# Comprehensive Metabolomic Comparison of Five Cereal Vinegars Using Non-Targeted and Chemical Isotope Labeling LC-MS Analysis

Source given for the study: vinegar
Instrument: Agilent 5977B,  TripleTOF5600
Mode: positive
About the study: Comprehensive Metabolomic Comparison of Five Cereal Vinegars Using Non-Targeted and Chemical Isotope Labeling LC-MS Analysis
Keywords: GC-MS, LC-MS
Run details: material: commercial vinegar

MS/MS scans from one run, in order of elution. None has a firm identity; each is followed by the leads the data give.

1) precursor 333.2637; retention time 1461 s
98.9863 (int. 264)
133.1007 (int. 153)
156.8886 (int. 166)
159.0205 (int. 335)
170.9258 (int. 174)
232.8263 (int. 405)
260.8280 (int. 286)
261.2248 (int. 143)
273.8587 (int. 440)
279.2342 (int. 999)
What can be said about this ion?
Best ion formula, uncertain: C18H37O5+. Much of the strong signal is not assigned to this ion.

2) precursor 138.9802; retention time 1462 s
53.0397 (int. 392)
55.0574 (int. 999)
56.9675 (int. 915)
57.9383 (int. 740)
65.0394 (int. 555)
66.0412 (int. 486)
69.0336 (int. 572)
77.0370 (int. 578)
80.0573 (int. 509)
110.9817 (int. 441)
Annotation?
Not annotated.

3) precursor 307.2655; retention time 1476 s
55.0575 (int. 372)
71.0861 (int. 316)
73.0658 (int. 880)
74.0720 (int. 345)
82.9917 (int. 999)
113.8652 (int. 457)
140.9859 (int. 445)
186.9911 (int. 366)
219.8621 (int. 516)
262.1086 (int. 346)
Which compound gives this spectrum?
Best ion formula, uncertain: C16H36NO4+. What was isolated is the M+1 isotope of that ion.

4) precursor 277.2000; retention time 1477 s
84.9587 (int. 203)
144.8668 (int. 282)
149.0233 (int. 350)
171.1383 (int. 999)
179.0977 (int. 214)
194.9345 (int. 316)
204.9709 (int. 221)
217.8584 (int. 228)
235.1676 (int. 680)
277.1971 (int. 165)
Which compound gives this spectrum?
No annotation.

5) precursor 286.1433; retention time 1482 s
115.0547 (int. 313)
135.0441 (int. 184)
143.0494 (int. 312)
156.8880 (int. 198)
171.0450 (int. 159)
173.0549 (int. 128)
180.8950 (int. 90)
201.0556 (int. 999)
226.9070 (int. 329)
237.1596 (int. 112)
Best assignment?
Fragments with one fitting formula: 115.0547 C9H7+.

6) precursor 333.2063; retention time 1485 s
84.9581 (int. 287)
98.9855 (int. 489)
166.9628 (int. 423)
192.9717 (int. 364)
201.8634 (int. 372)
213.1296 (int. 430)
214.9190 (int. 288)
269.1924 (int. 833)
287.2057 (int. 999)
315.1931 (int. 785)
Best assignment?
Likely formula C20H28O4 ([M+H]+, ion C20H29O4+). Much of the strong signal is not assigned to this ion.

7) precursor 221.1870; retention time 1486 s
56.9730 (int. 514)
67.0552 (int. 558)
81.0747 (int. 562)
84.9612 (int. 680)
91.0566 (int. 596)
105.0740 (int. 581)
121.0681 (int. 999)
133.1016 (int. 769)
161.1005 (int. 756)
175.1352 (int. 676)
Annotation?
Unknown.

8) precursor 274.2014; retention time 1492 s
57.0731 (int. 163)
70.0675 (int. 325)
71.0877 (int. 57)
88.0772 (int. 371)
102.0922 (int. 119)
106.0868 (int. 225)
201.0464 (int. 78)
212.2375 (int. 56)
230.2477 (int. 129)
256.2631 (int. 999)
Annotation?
Best ion formula, uncertain: C14H28NO4+. The call may need more than this one scan.

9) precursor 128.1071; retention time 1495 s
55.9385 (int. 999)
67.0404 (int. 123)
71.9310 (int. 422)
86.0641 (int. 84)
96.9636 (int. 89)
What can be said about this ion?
Ion formula C7H14NO+; adduct and structure open. Much of the strong signal is not assigned to this ion.

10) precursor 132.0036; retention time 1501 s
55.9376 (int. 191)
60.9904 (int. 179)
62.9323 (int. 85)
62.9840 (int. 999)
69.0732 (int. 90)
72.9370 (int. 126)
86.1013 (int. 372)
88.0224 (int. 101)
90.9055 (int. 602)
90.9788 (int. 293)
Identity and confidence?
Likely inorganic or metal-containing ion.

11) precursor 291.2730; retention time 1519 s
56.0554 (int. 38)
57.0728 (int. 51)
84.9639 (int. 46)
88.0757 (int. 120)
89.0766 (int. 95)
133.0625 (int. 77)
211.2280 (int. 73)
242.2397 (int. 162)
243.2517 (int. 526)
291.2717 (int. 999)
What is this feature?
Best ion formula, uncertain: C16H36NO3+. What was isolated is the M+1 isotope of that ion.

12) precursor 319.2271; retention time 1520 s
93.0689 (int. 102) = C7H9+
144.8699 (int. 146)
203.1364 (int. 124)
225.1694 (int. 195)
236.8348 (int. 133)
283.2091 (int. 184)
300.2617 (int. 90)
301.1819 (int. 90)
301.1975 (int. 105)
301.2178 (int. 999) = C20H29O2+ (H2O lost)
What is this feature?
Likely formula C20H30O3 ([M+H]+, ion C20H31O3+).

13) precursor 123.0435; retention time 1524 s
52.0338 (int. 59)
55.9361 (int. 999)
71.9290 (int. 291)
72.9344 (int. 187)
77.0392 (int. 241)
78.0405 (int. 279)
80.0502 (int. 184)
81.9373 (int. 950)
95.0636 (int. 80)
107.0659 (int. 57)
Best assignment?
Mass differences fit CH2O2 to 77.0392. Fragments with one fitting formula: 77.0392 C6H5+.

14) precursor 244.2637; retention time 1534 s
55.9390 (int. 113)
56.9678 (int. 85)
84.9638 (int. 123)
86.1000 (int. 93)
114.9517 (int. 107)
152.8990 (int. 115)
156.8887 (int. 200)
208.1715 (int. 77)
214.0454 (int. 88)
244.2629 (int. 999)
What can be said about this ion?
Best ion formula, uncertain: C15H34NO+.

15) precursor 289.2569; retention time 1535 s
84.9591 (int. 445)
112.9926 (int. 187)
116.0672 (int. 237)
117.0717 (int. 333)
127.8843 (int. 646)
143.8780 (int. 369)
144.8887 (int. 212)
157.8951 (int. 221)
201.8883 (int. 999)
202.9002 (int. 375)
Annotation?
Best ion formula, uncertain: C16H34NO3+. What was isolated is the M+1 isotope of that ion.

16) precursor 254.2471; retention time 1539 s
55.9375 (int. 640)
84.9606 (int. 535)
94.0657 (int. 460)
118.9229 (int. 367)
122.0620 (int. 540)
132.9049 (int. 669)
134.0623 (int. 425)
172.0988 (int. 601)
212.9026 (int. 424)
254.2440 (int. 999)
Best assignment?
No confident match or formula.

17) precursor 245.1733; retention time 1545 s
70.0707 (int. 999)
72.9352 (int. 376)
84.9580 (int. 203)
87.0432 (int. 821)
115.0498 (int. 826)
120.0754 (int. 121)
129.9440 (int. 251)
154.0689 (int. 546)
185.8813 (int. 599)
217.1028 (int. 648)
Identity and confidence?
Fragments with one fitting formula: 87.0432 C4H7O2+.

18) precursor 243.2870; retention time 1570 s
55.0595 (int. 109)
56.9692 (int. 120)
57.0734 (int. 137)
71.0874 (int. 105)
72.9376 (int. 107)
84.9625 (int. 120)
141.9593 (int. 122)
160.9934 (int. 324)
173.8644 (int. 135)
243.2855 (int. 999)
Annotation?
Best ion formula, uncertain: C16H36N+. What was isolated is the M+1 isotope of that ion.

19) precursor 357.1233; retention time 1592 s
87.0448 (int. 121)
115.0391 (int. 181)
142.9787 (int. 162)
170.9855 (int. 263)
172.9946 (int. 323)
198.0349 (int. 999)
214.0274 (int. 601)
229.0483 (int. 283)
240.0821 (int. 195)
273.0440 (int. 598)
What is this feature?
Fragments with one fitting formula: 115.0391 C5H7O3+, 87.0448 C4H7O2+.

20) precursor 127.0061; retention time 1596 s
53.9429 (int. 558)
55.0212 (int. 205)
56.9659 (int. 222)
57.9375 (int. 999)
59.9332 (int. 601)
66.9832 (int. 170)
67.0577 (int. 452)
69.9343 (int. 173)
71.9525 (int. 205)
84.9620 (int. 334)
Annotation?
No annotation.

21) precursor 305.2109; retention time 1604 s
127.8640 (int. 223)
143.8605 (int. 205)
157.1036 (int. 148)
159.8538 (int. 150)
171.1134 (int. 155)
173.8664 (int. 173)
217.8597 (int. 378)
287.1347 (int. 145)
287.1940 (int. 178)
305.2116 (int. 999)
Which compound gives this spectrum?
Best ion formula, uncertain: C19H29O3+. Much of the strong signal is not assigned to this ion.

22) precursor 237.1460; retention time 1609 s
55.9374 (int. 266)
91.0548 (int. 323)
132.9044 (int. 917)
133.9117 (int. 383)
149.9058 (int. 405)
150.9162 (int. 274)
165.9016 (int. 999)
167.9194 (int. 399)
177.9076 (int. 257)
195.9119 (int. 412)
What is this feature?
Unknown.

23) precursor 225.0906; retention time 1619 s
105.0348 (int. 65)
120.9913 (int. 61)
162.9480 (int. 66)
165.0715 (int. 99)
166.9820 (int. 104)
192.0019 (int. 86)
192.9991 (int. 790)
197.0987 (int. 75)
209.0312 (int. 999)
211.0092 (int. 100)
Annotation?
Best ion formula, uncertain: C15H13O2+. The call may need more than this one scan. Much of the strong signal is not assigned to this ion.

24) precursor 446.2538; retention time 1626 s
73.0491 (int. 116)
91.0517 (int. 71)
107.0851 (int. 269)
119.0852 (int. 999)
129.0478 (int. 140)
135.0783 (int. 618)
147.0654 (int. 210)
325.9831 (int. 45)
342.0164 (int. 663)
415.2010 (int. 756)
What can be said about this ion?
Ion formula C25H36NO6+; adduct and structure open. This scan alone may not settle the call.

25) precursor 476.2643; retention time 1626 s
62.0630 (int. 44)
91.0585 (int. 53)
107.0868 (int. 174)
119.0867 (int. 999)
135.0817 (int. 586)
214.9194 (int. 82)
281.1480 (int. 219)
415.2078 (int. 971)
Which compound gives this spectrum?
Fragments with one fitting formula: 135.0817 C9H11O+, 119.0867 C9H11+, 107.0868 C8H11+.

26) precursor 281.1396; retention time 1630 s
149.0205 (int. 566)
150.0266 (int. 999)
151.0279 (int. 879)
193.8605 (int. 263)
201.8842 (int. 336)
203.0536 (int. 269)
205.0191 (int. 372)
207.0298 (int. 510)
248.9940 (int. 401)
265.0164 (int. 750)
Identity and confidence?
Best ion formula, uncertain: C15H21O5+. The call may need more than this one scan. Much of the strong signal is not assigned to this ion.

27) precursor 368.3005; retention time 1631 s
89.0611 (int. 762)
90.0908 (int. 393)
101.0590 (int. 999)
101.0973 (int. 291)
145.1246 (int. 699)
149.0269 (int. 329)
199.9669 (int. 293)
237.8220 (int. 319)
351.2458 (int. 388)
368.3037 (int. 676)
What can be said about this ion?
Best ion formula, uncertain: C18H42NO6+.

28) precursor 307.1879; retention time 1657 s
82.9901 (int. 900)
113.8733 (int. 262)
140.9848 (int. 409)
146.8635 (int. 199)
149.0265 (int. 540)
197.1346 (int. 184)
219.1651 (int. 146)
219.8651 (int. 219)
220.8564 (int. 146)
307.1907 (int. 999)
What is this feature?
Best ion formula, uncertain: C16H28NaO4+.

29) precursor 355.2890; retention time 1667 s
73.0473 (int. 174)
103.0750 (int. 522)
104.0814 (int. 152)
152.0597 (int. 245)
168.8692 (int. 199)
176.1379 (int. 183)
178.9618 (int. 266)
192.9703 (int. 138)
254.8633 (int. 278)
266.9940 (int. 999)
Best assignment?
Fragments with one fitting formula: 104.0814 C3H10N3O+.

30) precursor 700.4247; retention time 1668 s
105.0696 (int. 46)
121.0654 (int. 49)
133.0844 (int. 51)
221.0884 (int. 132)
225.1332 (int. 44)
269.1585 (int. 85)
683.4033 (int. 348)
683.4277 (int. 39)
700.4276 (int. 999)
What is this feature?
Mass differences fit NH3 to 683.4033. Fragments with one fitting formula: 105.0696 C8H9+.

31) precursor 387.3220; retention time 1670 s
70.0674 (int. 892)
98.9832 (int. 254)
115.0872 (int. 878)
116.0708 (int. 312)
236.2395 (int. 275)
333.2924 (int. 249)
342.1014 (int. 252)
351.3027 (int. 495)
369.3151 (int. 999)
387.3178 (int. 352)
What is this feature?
Ion formula C21H43N2O4+; adduct and structure open.

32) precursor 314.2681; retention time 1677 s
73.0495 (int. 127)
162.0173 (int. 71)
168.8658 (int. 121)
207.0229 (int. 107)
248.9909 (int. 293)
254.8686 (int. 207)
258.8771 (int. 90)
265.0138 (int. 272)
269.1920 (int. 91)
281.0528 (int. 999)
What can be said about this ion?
Best ion formula, uncertain: C18H36NO3+. Much of the strong signal is not assigned to this ion.

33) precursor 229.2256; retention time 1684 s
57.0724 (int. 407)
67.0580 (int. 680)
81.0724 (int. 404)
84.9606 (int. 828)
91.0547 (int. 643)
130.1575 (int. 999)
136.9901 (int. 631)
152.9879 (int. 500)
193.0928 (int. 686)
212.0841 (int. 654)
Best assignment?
Unknown.

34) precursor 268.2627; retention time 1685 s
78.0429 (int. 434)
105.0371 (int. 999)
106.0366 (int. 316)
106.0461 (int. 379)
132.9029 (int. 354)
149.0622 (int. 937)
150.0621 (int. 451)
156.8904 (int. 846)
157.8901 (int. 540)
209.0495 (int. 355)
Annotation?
Not annotated.
